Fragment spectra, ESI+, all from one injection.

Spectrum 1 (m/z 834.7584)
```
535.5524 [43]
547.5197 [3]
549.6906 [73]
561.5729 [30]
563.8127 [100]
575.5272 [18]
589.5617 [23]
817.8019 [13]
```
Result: Best ion formula, uncertain: C52H100NO6+. RT 27.5 min.

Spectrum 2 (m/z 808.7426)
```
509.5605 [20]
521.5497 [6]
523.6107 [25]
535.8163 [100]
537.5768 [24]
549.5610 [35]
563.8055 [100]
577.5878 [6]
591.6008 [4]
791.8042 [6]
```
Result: Best ion formula, uncertain: C50H98NO6+. Some main peaks are unassigned, so the spectrum may be mixed. RT 27.6 min.

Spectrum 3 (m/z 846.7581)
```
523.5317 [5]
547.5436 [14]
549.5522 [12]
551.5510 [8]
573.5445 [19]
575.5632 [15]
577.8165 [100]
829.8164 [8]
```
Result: Best ion formula, uncertain: C53H100NO6+. Some main peaks are unassigned, so the spectrum may be mixed. RT 27.6 min.

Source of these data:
Organism or sample type: Homo sapiens
Mass spectrometer: LTQ Orbitrap Velos
Material: cells
Strain: HEK293T
Treatment: viral protein NSP13 plasmid
Time: 48 h
Dataset: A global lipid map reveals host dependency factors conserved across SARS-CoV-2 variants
